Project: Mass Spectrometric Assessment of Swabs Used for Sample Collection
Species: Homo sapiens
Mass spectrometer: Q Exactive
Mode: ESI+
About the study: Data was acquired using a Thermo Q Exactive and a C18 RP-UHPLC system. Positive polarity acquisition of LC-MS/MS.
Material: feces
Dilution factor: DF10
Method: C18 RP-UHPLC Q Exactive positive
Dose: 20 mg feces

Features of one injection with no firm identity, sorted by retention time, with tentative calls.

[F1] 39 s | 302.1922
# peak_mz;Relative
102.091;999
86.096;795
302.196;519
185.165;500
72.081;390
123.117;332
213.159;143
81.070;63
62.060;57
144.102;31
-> Fragments with one fitting formula: 123.117 C9H15+, 86.096 C5H12N+, 81.070 C6H9+, 72.081 C4H10N+, 62.060 C2H8NO+. Often a marker: 86.096 (leucine or isoleucine immonium); isomers are possible. No formula scored well. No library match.

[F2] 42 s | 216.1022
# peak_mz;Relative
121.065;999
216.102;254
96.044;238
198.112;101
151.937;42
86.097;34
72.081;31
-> Likely formula C13H13NO2 ([M+H]+, ion C13H14NO2+).
Fragment ions: 216.102 precursor; 121.065 C8H9O+ (C5H5NO lost); 96.044 C5H6NO+

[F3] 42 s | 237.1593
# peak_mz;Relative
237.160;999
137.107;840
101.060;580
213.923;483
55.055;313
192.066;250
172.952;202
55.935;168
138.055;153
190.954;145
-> Best ion formula, uncertain: C13H21N2O2+. A better scan would help confirm this.
Fragment ions: 237.160 precursor; 138.055 C7H8NO2+ (C6H13N lost); 137.107 C8H13N2+; 101.060 C5H9O2+; 55.055 C4H7+

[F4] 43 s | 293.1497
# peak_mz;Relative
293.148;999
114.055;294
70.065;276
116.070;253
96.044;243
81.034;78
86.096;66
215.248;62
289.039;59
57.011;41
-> Ranked ion formulas (unconfirmed): C15H21N2O4+ 0.78. Top candidate: [M+H]+ of C15H20N2O4. Under C15H21N2O4+: fragment formulas: 116.070 C5H10NO2+, 114.055 C5H8NO2+, 96.044 C5H6NO+, 86.096 C5H12N+, 81.034 C5H5O+, 70.065 C4H8N+. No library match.

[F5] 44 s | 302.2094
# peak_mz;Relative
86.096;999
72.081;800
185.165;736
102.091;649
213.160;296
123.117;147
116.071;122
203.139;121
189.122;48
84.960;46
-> Best ion formula, uncertain: C14H28N3O4+.
Fragment ions: 213.160 C11H21N2O2+ (C3H7NO2 lost); 203.139 C9H19N2O3+ (C5H9NO lost); 185.165 C10H21N2O+; 123.117 C9H15+; 116.071 C5H10NO2+; 102.091 C5H12NO+; 86.096 C5H12N+; 72.081 C4H10N+
Possible structures for C14H27N3O4 [M+H]+ (probability): 0.09 Leu-Val-Ala, CC(C)CC(N)C(=O)NC(C(=O)NC(C)C(=O)O)C(C)C; 0.08 Leu-Ala-Val, CC(C)CC(N)C(=O)NC(C)C(=O)NC(C(=O)O)C(C)C; 0.06 Ile-Val-Ala, CCC(C)C(N)C(=O)NC(C(=O)NC(C)C(=O)O)C(C)C; 0.06 Val-Leu-Ala, CC(C)CC(NC(=O)C(N)C(C)C)C(=O)NC(C)C(=O)O; 0.06 Val-Ile-Ala, CCC(C)C(NC(=O)C(N)C(C)C)C(=O)NC(C)C(=O)O; 0.65 other

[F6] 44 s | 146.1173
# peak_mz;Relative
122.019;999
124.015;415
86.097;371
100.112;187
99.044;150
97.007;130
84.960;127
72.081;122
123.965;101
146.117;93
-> The ion is C7H16NO2+. Much of the strong signal is not assigned to this ion.

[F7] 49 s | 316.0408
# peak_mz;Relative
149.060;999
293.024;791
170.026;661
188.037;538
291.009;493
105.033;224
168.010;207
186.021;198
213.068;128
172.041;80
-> Likely iron adduct ion: FeC18H14NO+.

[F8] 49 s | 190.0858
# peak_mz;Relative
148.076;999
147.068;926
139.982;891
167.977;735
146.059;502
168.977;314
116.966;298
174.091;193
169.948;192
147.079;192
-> Likely formula C11H11NO2 ([M+H]+, ion C11H12NO2+).

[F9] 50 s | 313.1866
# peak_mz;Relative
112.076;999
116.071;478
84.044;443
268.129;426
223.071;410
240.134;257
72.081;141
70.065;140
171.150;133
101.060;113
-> Likely formula C14H24N4O4 ([M+H]+, ion C14H25N4O4+).
Fragment ions: 268.129 C12H18N3O4+ (C2H7N lost); 240.134 C11H18N3O3+ (C3H7NO lost); 171.150 C9H19N2O+; 116.071 C5H10NO2+; 112.076 C6H10NO+; 101.060 C5H9O2+; 84.044 C4H6NO+; 72.081 C4H10N+; 70.065 C4H8N+
Possible structures for C14H24N4O4 [M+H]+ (probability): 0.26 CCNC(=O)CCC1NC(=O)C(CCC(=O)NCC)NC1=O; 0.74 other

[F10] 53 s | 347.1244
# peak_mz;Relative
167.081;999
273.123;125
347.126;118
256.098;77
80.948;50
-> Likely formula C17H18N2O6 ([M+H]+, ion C17H19N2O6+). A better scan would help confirm this.
Fragment ions: 347.126 precursor; 273.123 C15H17N2O3+ (C2H2O3 lost); 256.098 C15H14NO3+ (C2H5NO3 lost); 167.081 C8H11N2O2+

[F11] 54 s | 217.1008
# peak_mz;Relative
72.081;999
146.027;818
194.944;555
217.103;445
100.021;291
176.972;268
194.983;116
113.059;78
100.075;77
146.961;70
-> Likely formula C9H16N2O2S ([M+H]+, ion C9H17N2O2S+). Likely class: Carboxylic acids and derivatives.
Fragment ions: 217.103 precursor; 146.027 C5H8NO2S+ (C4H9N lost); 113.059 C6H9O2+; 100.075 C5H10NO+; 100.021 C4H6NS+; 72.081 C4H10N+

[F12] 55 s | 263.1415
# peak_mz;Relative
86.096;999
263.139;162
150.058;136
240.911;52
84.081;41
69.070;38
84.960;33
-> Fragments with one fitting formula: 86.096 C5H12N+. Often a marker: 86.096 (leucine or isoleucine immonium); isomers are possible. Ranked ion formulas (unconfirmed): C11H23N2O3S+ 0.27. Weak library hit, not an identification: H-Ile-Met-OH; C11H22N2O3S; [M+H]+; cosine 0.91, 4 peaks.

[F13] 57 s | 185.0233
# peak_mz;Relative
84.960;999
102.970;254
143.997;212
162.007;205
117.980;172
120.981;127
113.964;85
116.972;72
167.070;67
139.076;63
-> Likely calcium adduct ion: CaC5H9N2O3+.

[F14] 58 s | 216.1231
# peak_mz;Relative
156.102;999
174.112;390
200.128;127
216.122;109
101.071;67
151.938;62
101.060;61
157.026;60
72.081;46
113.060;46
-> Likely formula C10H17NO4 ([M+H]+, ion C10H18NO4+).
Fragment ions: 216.122 precursor; 174.112 C8H16NO3+ (C2H2O lost); 156.102 C8H14NO2+ (C2H4O2 lost); 113.060 C6H9O2+; 101.060 C5H9O2+; 72.081 C4H10N+

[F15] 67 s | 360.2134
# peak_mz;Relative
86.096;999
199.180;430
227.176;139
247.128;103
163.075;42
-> Likely formula C16H29N3O6 ([M+H]+, ion C16H30N3O6+).
Fragment ions: 247.128 C10H19N2O5+; 227.176 C12H23N2O2+; 199.180 C11H23N2O+; 163.075 C10H11O2+; 86.096 C5H12N+
Possible structures for C16H29N3O6 [M+H]+ (probability): 0.11 Ile-Ile-Asp, CCC(C)C(N)C(=O)NC(C(=O)NC(CC(=O)O)C(=O)O)C(C)CC; 0.09 Ile-Leu-Asp, CCC(C)C(N)C(=O)NC(CC(C)C)C(=O)NC(CC(=O)O)C(=O)O; 0.08 Leu-Ile-Asp, CCC(C)C(NC(=O)C(N)CC(C)C)C(=O)NC(CC(=O)O)C(=O)O; 0.06 Leu-Leu-Asp, CC(C)CC(N)C(=O)NC(CC(C)C)C(=O)NC(CC(=O)O)C(=O)O; 0.66 other

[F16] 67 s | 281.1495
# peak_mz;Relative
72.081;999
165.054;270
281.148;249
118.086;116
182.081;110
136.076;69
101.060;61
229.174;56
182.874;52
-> [M+H]+ of C14H20N2O4; probably Val-Tyr, CC(C)C(N)C(=O)NC(Cc1ccc(O)cc1)C(=O)O or a near isomer. Likely class: Carboxylic acids and derivatives.
Fragment ions: 281.148 precursor; 182.081 C9H12NO3+ (C5H9NO lost); 165.054 C9H9O3+; 136.076 C8H10NO+; 118.086 C5H12NO2+; 101.060 C5H9O2+; 72.081 C4H10N+
Possible structures for C14H20N2O4 [M+H]+ (probability): 0.80 Val-Tyr, CC(C)C(N)C(=O)NC(Cc1ccc(O)cc1)C(=O)O; 0.20 other

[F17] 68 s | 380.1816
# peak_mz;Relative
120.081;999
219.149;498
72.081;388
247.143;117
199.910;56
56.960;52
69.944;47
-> [M+H]+ of C18H25N3O6; a weak lead is Val-Phe-Asp, CC(C)C(N)C(=O)NC(Cc1ccccc1)C(=O)NC(CC(=O)O)C(=O)O or something close to it. Likely class: Polypeptides.
Fragment ions: 247.143 C14H19N2O2+; 219.149 C13H19N2O+; 120.081 C8H10N+; 72.081 C4H10N+
Possible structures for C18H25N3O6 [M+H]+ (probability): 0.62 Val-Phe-Asp, CC(C)C(N)C(=O)NC(Cc1ccccc1)C(=O)NC(CC(=O)O)C(=O)O; 0.38 other

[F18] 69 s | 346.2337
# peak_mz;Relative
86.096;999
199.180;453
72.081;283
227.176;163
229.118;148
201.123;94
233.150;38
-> [M+H]+ of C16H31N3O5; a weak lead is Leu-Thr-Ile, CCC(C)C(NC(=O)C(NC(=O)C(N)CC(C)C)C(C)O)C(=O)O or something close to it. Likely class: Polypeptides.
Fragment ions: 229.118 C10H17N2O4+; 227.176 C12H23N2O2+; 201.123 C9H17N2O3+; 199.180 C11H23N2O+; 86.096 C5H12N+; 72.081 C4H10N+

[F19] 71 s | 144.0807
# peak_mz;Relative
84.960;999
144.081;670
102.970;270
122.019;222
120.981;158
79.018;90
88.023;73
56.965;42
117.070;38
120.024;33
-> Best ion formula, uncertain: C10H10N+. Much of the strong signal is not assigned to this ion.

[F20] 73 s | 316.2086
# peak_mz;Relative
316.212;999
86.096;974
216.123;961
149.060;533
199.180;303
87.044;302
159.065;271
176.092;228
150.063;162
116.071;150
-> Fragments with one fitting formula: 116.071 C5H10NO2+, 87.044 C4H7O2+, 86.096 C5H12N+. Often a marker: 86.096 (leucine or isoleucine immonium); isomers are possible. No formula scored well. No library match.

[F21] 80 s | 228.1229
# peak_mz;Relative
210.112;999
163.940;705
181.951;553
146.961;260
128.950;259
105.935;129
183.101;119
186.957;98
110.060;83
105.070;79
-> Likely formula C11H17NO4 ([M+H]+, ion C11H18NO4+).

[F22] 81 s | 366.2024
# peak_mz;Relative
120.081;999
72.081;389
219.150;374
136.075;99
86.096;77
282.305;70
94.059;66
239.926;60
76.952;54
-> Likely formula C18H27N3O5 ([M+H]+, ion C18H28N3O5+).
Fragment ions: 219.150 C13H19N2O+; 136.075 C8H10NO+; 120.081 C8H10N+; 86.096 C5H12N+; 72.081 C4H10N+
Possible structures for C18H27N3O5 [M+H]+ (probability): 0.30 Val-Phe-Thr, CC(C)C(N)C(=O)NC(Cc1ccccc1)C(=O)NC(C(=O)O)C(C)O; 0.03 Phe-Val-Thr, CC(C)C(NC(=O)C(N)Cc1ccccc1)C(=O)NC(C(=O)O)C(C)O; 0.67 other

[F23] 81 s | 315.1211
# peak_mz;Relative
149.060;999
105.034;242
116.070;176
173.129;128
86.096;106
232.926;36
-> Fragments with one fitting formula: 116.070 C5H10NO2+, 86.096 C5H12N+. No formula scored well. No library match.

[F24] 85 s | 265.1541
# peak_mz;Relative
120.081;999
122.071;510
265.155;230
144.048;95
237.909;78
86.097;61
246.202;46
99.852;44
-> Best ion formula, uncertain: C14H21N2O3+. This spectrum alone may not be enough to confirm it.
Fragment ions: 265.155 precursor; 120.081 C8H10N+; 86.097 C5H12N+
Possible structures for C14H20N2O3 [M+H]+ (probability): 0.15 Valylphenylalanine, CC(C)C(N)C(=O)NC(Cc1ccccc1)C(=O)O; 0.85 other

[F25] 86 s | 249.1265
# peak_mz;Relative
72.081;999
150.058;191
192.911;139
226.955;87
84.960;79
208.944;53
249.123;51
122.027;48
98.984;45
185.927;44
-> [M+H]+ of C10H20N2O3S; a weak lead is CSCCC(NC(=O)C(N)C(C)C)C(=O)O or something close to it. Likely class: Carboxylic acids and derivatives.
Fragment ions: 150.058 C5H12NO2S+ (C5H9NO lost); 122.027 C3H8NO2S+; 72.081 C4H10N+
Possible structures for C10H20N2O3S [M+H]+ (probability): 0.47 CSCCC(NC(=O)C(N)C(C)C)C(=O)O; 0.53 other

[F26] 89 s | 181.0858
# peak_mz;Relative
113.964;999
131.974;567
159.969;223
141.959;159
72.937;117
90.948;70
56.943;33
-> Best ion formula, uncertain: C10H13O3+. Possibly formed in the source. Much of the strong signal is not assigned to this ion.

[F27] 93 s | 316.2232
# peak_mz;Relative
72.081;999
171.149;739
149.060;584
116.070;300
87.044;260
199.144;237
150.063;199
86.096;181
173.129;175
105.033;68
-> [M+H]+ of C15H29N3O4; a weak lead is CC(C)C(N)C(=O)NC(C(=O)NC(C(=O)O)C(C)C)C(C)C or something close to it.
Fragment ions: 199.144 C10H19N2O2+; 173.129 C8H17N2O2+; 171.149 C9H19N2O+; 149.060 C9H9O2+; 116.070 C5H10NO2+; 105.033 C7H5O+; 87.044 C4H7O2+; 86.096 C5H12N+; 72.081 C4H10N+
Possible structures for C15H29N3O4 [M+H]+ (probability): 0.67 CC(C)C(N)C(=O)NC(C(=O)NC(C(=O)O)C(C)C)C(C)C; 0.33 other

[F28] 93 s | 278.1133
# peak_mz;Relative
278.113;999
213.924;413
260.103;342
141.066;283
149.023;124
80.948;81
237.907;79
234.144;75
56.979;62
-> The ion is C13H16N3O4+. A better scan would help confirm this.
Fragment ions: 278.113 precursor; 260.103 C13H14N3O3+ (H2O lost); 149.023 C8H5O3+; 141.066 C6H9N2O2+

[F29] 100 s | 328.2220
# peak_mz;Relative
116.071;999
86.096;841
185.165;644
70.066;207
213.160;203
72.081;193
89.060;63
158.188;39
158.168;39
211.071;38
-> [M+H]+ of C16H29N3O4; a weak lead is Leu-Val-Pro, CC(C)CC(N)C(=O)NC(C(=O)N1CCCC1C(=O)O)C(C)C or something close to it. Likely class: Carboxylic acids and derivatives.
Fragment ions: 213.160 C11H21N2O2+; 185.165 C10H21N2O+; 116.071 C5H10NO2+; 86.096 C5H12N+; 72.081 C4H10N+; 70.066 C4H8N+
Possible structures for C16H29N3O4 [M+H]+ (probability): 0.10 Ile-Val-Pro, CCC(C)C(N)C(=O)NC(C(=O)N1CCCC1C(=O)O)C(C)C; 0.08 Val-Ile-Pro, CCC(C)C(NC(=O)C(N)C(C)C)C(=O)N1CCCC1C(=O)O; 0.06 Leu-Val-Pro, CC(C)CC(N)C(=O)NC(C(=O)N1CCCC1C(=O)O)C(C)C; 0.04 Val-Leu-Pro, CC(C)CC(NC(=O)C(N)C(C)C)C(=O)N1CCCC1C(=O)O; 0.72 other

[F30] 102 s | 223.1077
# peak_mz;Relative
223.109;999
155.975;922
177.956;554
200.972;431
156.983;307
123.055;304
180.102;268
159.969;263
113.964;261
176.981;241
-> Likely formula C11H15N2O3 ([M]+, ion C11H15N2O3+). Much of the strong signal is not assigned to this ion.

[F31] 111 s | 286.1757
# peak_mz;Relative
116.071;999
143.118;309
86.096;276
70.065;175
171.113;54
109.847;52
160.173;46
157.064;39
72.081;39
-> [M+H]+ of C13H23N3O4; a weak lead is Ala-Val-Pro, CC(N)C(=O)NC(C(=O)N1CCCC1C(=O)O)C(C)C or something close to it. Likely class: Carboxylic acids and derivatives.
Fragment ions: 171.113 C8H15N2O2+; 143.118 C7H15N2O+; 116.071 C5H10NO2+; 86.096 C5H12N+; 70.065 C4H8N+
Possible structures for C13H23N3O4 [M+H]+ (probability): 0.51 Ala-Val-Pro, CC(N)C(=O)NC(C(=O)N1CCCC1C(=O)O)C(C)C; 0.04 Val-Ala-Pro, CC(NC(=O)C(N)C(C)C)C(=O)N1CCCC1C(=O)O; 0.04 CC(C)CC(N)C(=O)NCC(=O)N1CCCC1C(=O)O; 0.41 other

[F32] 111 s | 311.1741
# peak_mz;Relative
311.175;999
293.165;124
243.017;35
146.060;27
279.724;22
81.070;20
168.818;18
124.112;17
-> Best ion formula, uncertain: C19H23N2O2+.
Fragment ions: 311.175 precursor; 293.165 C19H21N2O+ (H2O lost); 146.060 C9H8NO+; 124.112 C8H14N+; 81.070 C6H9+

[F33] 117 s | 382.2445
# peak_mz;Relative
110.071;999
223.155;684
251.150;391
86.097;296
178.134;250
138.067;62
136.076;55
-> [M+H]+ of C18H31N5O4; a weak lead is CCC(C)C(NC(=O)C(NC(=O)C(N)Cc1cnc[nH]1)C(C)CC)C(=O)O or something close to it. Likely class: Polypeptides.
Fragment ions: 251.150 C12H19N4O2+; 223.155 C11H19N4O+; 178.134 C10H16N3+; 138.067 C6H8N3O+; 136.076 C8H10NO+; 110.071 C5H8N3+; 86.097 C5H12N+
Possible structures for C18H31N5O4 [M+H]+ (probability): 0.16 CC(C)CC(NC(=O)C(CC(C)C)NC(=O)C(N)Cc1cnc[nH]1)C(=O)O; 0.08 CCC(C)C(NC(=O)C(CC(C)C)NC(=O)C(N)Cc1cnc[nH]1)C(=O)O; 0.08 CCC(C)C(NC(=O)C(NC(=O)C(N)Cc1cnc[nH]1)C(C)CC)C(=O)O; 0.06 CCC(C)C(NC(=O)C(N)Cc1cnc[nH]1)C(=O)NC(CC(C)C)C(=O)O; 0.62 other

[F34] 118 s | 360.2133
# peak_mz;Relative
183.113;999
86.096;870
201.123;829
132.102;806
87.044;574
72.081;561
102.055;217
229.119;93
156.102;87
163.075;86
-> [M+H]+ of C16H29N3O6; a weak lead is Glu-Val-Leu, CC(C)CC(NC(=O)C(NC(=O)C(N)CCC(=O)O)C(C)C)C(=O)O or something close to it.
Fragment ions: 229.119 C10H17N2O4+; 201.123 C9H17N2O3+; 183.113 C9H15N2O2+; 163.075 C10H11O2+; 156.102 C8H14NO2+; 132.102 C6H14NO2+; 102.055 C4H8NO2+; 87.044 C4H7O2+; 86.096 C5H12N+; 72.081 C4H10N+
Possible structures for C16H29N3O6 [M+H]+ (probability): 0.36 Glu-Val-Leu, CC(C)CC(NC(=O)C(NC(=O)C(N)CCC(=O)O)C(C)C)C(=O)O; 0.05 Glu-Val-Ile, CCC(C)C(NC(=O)C(NC(=O)C(N)CCC(=O)O)C(C)C)C(=O)O; 0.59 other
